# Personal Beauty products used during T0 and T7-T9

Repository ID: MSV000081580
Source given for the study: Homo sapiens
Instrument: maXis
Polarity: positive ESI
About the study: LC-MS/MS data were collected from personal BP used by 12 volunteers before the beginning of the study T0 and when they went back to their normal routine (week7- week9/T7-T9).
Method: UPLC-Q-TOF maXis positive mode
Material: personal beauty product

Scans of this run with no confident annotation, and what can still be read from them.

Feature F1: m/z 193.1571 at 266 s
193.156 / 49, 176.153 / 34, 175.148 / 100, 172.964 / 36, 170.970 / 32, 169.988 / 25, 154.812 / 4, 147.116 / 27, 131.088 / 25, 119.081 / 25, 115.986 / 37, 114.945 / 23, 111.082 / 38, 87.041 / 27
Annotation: Ion formula probably C13H21O+. This scan alone may not settle the call.

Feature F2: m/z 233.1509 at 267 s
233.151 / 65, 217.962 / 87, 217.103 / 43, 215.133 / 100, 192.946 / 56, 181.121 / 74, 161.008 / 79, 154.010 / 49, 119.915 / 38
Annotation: Ion formula probably C13H22NaO2+. Another ion of the same compound would help confirm this. Much of the strong signal is not assigned to this ion.

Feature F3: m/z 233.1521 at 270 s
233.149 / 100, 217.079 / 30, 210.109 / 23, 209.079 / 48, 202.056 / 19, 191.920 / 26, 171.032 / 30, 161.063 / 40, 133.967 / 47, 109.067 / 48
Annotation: Ion formula probably C13H22NaO2+. Another ion of the same compound would help confirm this. Much of the strong signal is not assigned to this ion.

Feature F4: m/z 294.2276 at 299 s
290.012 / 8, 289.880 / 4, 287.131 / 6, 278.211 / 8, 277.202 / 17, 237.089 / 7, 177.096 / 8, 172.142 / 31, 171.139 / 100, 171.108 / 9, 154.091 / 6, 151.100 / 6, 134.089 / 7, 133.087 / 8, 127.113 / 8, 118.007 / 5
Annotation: Composition C14H32NO5+; not identified further. Much of the strong signal is not assigned to this ion.

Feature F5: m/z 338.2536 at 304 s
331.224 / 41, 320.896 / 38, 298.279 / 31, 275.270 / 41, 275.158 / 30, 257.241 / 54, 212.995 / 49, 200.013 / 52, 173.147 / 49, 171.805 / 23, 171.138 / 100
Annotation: Composition C16H36NO6+; not identified further. This scan alone may not settle the call.

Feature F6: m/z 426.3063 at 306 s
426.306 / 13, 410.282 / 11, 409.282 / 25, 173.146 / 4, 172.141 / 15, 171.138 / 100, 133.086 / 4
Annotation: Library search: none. Ranked ion formulas (unconfirmed): C20H44NO8+ 0.47.

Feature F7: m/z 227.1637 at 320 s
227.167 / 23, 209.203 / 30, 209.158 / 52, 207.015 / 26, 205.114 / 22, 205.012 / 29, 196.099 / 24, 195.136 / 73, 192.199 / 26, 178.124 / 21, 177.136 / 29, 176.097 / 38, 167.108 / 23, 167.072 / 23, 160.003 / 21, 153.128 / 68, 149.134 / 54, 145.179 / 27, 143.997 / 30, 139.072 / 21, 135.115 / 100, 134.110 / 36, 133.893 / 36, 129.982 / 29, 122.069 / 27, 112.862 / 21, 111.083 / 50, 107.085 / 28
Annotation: Composition C13H23O3+; not identified further. Much of the strong signal is not assigned to this ion.

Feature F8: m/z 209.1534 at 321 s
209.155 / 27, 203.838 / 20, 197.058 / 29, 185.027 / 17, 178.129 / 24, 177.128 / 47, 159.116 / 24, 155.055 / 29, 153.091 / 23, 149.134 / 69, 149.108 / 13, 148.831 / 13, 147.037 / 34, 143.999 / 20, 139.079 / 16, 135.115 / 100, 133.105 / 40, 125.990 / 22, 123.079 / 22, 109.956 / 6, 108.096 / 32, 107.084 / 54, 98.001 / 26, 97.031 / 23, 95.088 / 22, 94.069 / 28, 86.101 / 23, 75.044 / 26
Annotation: C13H21O2+; most likely C13H20O2 as [M+H]+. No structure assigned. Much of the strong signal is not assigned to this ion.
